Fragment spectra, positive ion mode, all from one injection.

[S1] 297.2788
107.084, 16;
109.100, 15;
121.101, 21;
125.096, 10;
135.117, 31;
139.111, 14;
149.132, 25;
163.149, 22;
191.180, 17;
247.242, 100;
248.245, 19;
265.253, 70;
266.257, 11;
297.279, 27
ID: Likely formula C19H36O2 ([M+H]+, ion C19H37O2+). Class: Fatty Acyls. Elutes at 570 s.
Peaks: 297.279 C19H37O2+ (precursor) | 265.253 C18H33O+ | 247.242 C18H31+ | 149.132 C11H17+ | 139.111 C9H15O+ | 135.117 C10H15+ | 125.096 C8H13O+ | 121.101 C9H13+ | 109.100 C8H13+

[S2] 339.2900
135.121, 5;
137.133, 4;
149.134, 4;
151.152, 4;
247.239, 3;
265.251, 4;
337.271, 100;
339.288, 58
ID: The ion is C21H39O3+. A better scan would help confirm this. Elutes at 571 s.

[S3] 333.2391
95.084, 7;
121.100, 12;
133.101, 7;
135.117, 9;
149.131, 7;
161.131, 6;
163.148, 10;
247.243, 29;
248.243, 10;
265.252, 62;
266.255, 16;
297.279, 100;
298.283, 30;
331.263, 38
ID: Ion formula probably C19H34NaO3+. This ion alone may not settle the call. Some main peaks are unassigned, so the spectrum may be mixed. Elutes at 572 s.

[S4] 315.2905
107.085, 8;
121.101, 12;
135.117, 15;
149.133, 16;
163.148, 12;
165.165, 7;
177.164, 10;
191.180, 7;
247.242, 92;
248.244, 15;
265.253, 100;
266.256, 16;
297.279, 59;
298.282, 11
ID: Tentatively methyl 11-hydroxyoctadecanoate, CCCCCCCC(O)CCCCCCCCCC(=O)OC or a related isomer (C19H38O3, [M+H]+). Class: Fatty Acyls. Elutes at 573 s.
Chance of each structure for C19H38O3 [M+H]+: methyl 10-hydroxyoctadecanoate, CCCCCCCCC(O)CCCCCCCCC(=O)OC, p=15% | methyl 11-hydroxyoctadecanoate, CCCCCCCC(O)CCCCCCCCCC(=O)OC, p=11% | Methyl 12-hydroxyoctadecanoate, CCCCCCC(O)CCCCCCCCCCC(=O)OC, p=9% | methyl 13-hydroxyoctadecanoate, CCCCCC(O)CCCCCCCCCCCC(=O)OC, p=9% | methyl (9R)-9-hydroxyoctadecanoate, CCCCCCCCCC(O)CCCCCCCC(=O)OC, p=9% | something else, p=47%
Peaks: 297.279 C19H37O2+ | 265.253 C18H33O+ | 247.242 C18H31+ | 165.165 C12H21+ | 163.148 C12H19+ | 149.133 C11H17+ | 135.117 C10H15+ | 121.101 C9H13+ | 107.085 C8H11+

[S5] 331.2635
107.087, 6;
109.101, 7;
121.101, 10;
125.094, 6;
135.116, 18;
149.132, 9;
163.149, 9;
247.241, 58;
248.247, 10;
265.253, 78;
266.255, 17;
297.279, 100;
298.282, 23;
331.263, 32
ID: The ion is C22H35O2+. A better scan would help confirm this. Elutes at 573 s.
Peaks: 331.263 C22H35O2+ (precursor) | 265.253 C18H33O+ | 247.241 C18H31+ | 163.149 C12H19+ | 149.132 C11H17+ | 135.116 C10H15+ | 121.101 C9H13+ | 109.101 C8H13+

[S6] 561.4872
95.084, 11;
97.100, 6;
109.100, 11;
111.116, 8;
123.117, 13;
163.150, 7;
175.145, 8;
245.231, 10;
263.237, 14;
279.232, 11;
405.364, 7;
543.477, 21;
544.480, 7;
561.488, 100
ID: The ion is C36H65O4+. A better scan would help confirm this. Elutes at 577 s.

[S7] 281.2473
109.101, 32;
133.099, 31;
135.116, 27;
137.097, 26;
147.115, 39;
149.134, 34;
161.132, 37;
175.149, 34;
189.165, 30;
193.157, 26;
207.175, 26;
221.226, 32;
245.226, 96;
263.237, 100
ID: Likely formula C18H32O2 ([M+H]+, ion C18H33O2+). Elutes at 577 s.
Peaks: 263.237 C18H31O+ | 245.226 C18H29+ | 221.226 C16H29+ | 207.175 C14H23O+ | 137.097 C9H13O+ | 135.116 C10H15+ | 109.101 C8H13+

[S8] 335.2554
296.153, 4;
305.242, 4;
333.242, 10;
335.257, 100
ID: The ion is C19H36NaO3+. This ion alone may not settle the call. Elutes at 586 s.

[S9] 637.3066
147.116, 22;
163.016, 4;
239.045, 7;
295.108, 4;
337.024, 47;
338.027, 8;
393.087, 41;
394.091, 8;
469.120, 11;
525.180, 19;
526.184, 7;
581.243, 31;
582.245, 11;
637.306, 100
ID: Ion formula probably C33H51O8P2+. Elutes at 587 s.
Chance of each structure for C33H50O8P2 [M+H]+: CC(C)(C)c1ccc(OP2(=O)OCC3(CO2)COP(=O)(Oc2ccc(C(C)(C)C)cc2C(C)(C)C)OC3)c(C(C)(C)C)c1, p=47% | something else, p=53%
Peaks: 637.306 C33H51O8P2+ (precursor) | 581.243 C29H43O8P2+ | 525.180 C25H35O8P2+ | 393.087 C15H23O8P2+ | 163.016 C5H8O4P+ | 147.116 C11H15+

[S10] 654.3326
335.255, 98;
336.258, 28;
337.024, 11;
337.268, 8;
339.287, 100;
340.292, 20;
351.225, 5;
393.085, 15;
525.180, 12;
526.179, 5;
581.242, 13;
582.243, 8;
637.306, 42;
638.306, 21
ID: Ion formula probably C33H54NO8P2+. The call may need more than this one scan. Elutes at 588 s.
Chance of each structure for C33H50O8P2 [M+NH4]+: CC(C)(C)c1ccc(OP2(=O)OCC3(CO2)COP(=O)(Oc2ccc(C(C)(C)C)cc2C(C)(C)C)OC3)c(C(C)(C)C)c1, p=34% | something else, p=66%
Peaks: 637.306 C33H51O8P2+ | 581.242 C29H43O8P2+ | 525.180 C25H35O8P2+ | 393.085 C15H23O8P2+ | 339.287 C21H39O3+

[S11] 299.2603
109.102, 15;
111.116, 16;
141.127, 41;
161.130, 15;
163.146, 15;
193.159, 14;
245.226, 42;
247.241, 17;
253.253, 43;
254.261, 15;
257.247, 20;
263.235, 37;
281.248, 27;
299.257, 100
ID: The ion is C18H35O3+. May be an in-source fragment. Elutes at 590 s.

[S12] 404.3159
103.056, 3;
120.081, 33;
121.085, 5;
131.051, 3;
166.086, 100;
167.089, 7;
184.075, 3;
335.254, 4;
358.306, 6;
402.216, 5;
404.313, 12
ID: [M+H]+ of C25H41NO3; probably Phe-C16:0, CCCCCCCCCCCCCCCC(=O)NC(Cc1ccccc1)C(=O)O or a near isomer. Class: Carboxylic acids and derivatives. Elutes at 592 s.
Chance of each structure for C25H41NO3 [M+H]+: Phe-C16:0, CCCCCCCCCCCCCCCC(=O)NC(Cc1ccccc1)C(=O)O, p=88% | something else, p=12%
Peaks: 404.313 C25H42NO3+ (precursor) | 166.086 C9H12NO2+ | 120.081 C8H10N+

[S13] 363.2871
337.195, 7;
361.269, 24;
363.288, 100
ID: The ion is C21H40NaO3+. This ion alone may not settle the call. Elutes at 594 s.

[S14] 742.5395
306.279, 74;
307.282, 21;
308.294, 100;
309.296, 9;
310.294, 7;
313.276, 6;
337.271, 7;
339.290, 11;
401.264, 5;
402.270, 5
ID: Ion formula probably C41H77NO8P+. Class: Glycerophospholipids. Elutes at 595 s.
Chance of each structure for C41H76NO8P [M+H]+: LNAPE 18:1/N-18:2, CCCCCC=CCC=CCCCCCCCC(=O)NCCOP(=O)(O)OCC(O)COC(=O)CCCCCCCC=CCCCCCCCC, p=30% | something else, p=70%
Peaks: 401.264 C18H42O7P+ | 339.290 C21H39O3+ | 308.294 C20H38NO+ | 306.279 C20H36NO+

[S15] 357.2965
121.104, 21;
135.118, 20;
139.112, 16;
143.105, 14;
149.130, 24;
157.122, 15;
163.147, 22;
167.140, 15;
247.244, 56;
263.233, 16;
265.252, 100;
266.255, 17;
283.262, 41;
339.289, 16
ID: By mass alone: 139.112 C9H15O+, 135.118 C10H15+. No formula scored well. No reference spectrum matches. Elutes at 595 s.

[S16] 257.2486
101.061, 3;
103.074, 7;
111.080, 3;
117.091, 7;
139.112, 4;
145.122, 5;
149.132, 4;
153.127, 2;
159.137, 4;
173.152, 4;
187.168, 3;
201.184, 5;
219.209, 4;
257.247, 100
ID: Ion formula probably C16H33O2+. Class: Fatty Acyls. Elutes at 597 s.
Chance of each structure for C16H32O2 [M+H]+: Methyl pentadecanoate, CCCCCCCCCCCCCCC(=O)OC, p=47% | something else, p=53%
Peaks: 257.247 C16H33O2+ (precursor) | 201.184 C12H25O2+ | 187.168 C11H23O2+ | 159.137 C9H19O2+ | 145.122 C8H17O2+ | 139.112 C9H15O+ | 117.091 C6H13O2+ | 111.080 C7H11O+ | 103.074 C5H11O2+

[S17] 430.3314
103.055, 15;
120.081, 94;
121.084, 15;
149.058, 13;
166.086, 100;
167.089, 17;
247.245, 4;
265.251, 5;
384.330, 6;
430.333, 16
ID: Tentatively the lipid FA 18:1 amide of phenylalanine (C27H43NO3, [M+H]+). Elutes at 603 s.
Peaks: 430.333 C27H44NO3+ (precursor) | 265.251 C18H33O+ | 166.086 C9H12NO2+ | 120.081 C8H10N+ | 103.055 C8H7+

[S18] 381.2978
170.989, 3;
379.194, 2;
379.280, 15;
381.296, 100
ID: Ion formula probably C21H42NaO4+. Elutes at 606 s.

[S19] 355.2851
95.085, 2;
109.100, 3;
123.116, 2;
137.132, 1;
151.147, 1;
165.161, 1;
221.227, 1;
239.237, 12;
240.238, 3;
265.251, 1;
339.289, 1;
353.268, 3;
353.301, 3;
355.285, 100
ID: Ion formula probably C21H39O4+. A better scan would help confirm this. Elutes at 610 s.
Peaks: 355.285 C21H39O4+ (precursor) | 265.251 C18H33O+ | 239.237 C16H31O+ | 221.227 C16H29+ | 151.147 C11H19+ | 137.132 C10H17+ | 123.116 C9H15+ | 109.100 C8H13+ | 95.085 C7H11+

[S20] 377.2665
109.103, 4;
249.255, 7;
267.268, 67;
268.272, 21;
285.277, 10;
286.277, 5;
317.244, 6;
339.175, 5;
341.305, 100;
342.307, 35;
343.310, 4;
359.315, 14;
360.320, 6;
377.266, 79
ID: Ion formula probably C21H38NaO4+. A better scan would help confirm this. Elutes at 614 s.

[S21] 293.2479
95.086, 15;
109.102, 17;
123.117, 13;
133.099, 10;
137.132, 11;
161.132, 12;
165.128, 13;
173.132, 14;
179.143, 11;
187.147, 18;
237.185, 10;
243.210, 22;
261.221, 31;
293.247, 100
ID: Tentatively the lipid FA 18:3 methyl ester (C19H32O2, [M+H]+). Elutes at 618 s.
Peaks: 293.247 C19H33O2+ (precursor) | 261.221 C18H29O+ | 243.210 C18H27+ | 237.185 C15H25O2+ | 179.143 C12H19O+ | 165.128 C11H17O+ | 161.132 C12H17+ | 137.132 C10H17+ | 123.117 C9H15+ | 109.102 C8H13+ | 95.086 C7H11+

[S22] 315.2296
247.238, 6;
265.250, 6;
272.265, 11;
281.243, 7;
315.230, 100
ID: Ion formula probably C19H32NaO2+. Elutes at 620 s.

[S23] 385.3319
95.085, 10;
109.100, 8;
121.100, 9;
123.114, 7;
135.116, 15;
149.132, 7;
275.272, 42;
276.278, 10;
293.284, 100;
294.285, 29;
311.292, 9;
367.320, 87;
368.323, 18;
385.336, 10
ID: Tentatively the lipid MG 20:1 (C23H44O4, [M+H]+). Elutes at 624 s.
Peaks: 367.320 C23H43O3+ | 293.284 C20H37O+ | 275.272 C20H35+ | 149.132 C11H17+ | 135.116 C10H15+ | 121.100 C9H13+ | 109.100 C8H13+ | 95.085 C7H11+

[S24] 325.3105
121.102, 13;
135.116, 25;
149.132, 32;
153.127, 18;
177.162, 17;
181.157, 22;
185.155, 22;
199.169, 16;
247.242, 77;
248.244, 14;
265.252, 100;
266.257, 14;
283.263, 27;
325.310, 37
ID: Likely formula C21H40O2 ([M+H]+, ion C21H41O2+). Class: Fatty Acyls. Elutes at 625 s.
Peaks: 325.310 C21H41O2+ (precursor) | 283.263 C18H35O2+ | 265.252 C18H33O+ | 247.242 C18H31+ | 199.169 C12H23O2+ | 153.127 C10H17O+ | 149.132 C11H17+ | 135.116 C10H15+

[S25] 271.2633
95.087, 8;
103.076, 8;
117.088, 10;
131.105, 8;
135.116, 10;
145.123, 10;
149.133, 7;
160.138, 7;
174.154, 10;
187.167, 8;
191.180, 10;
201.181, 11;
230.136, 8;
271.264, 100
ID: Likely formula C17H34O2 ([M+H]+, ion C17H35O2+). Elutes at 627 s.

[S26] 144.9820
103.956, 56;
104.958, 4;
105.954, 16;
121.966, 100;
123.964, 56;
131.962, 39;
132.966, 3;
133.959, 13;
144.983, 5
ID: Likely inorganic or metal-containing ion. Elutes at 638 s.

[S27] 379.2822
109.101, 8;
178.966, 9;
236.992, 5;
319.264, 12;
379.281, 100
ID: Tentatively methyl 7-acetyloxyoctadecanoate, CCCCCCCCCCCC(CCCCCC(=O)OC)OC(C)=O or a related isomer (C21H40O4, [M+Na]+). This ion alone may not settle the call. Elutes at 642 s.
Peaks: 379.281 C21H40NaO4+ (precursor) | 319.264 C21H35O2+ | 109.101 C8H13+

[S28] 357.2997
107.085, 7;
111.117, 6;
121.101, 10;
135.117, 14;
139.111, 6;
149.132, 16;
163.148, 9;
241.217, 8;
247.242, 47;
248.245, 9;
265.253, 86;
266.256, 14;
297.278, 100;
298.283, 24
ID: Likely formula C21H40O4 ([M+H]+, ion C21H41O4+). Elutes at 646 s.
Chance of each structure for C21H40O4 [M+H]+: methyl 10-acetyloxyoctadecanoate, CCCCCCCCC(CCCCCCCCC(=O)OC)OC(C)=O, p=7% | methyl 9-acetyloxyoctadecanoate, CCCCCCCCCC(CCCCCCCC(=O)OC)OC(C)=O, p=6% | methyl 3-acetyloxyoctadecanoate, CCCCCCCCCCCCCCCC(CC(=O)OC)OC(C)=O, p=5% | something else, p=82%
Peaks: 297.278 C19H37O2+ | 265.253 C18H33O+ | 247.242 C18H31+ | 241.217 C15H29O2+ | 163.148 C12H19+ | 149.132 C11H17+ | 139.111 C9H15O+ | 135.117 C10H15+ | 121.101 C9H13+ | 111.117 C8H15+ | 107.085 C8H11+

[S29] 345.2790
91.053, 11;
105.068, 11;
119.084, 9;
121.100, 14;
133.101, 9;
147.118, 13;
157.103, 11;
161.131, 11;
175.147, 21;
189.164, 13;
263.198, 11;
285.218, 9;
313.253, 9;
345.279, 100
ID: The ion is C23H37O2+. A better scan would help confirm this. Elutes at 648 s.

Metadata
Organism or sample type: Homo sapiens
Instrument: maXis
Study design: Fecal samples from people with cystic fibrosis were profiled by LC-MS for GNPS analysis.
Clinical group: cystic fibrosis
Material: feces
Study: CF Fecal study
MassIVE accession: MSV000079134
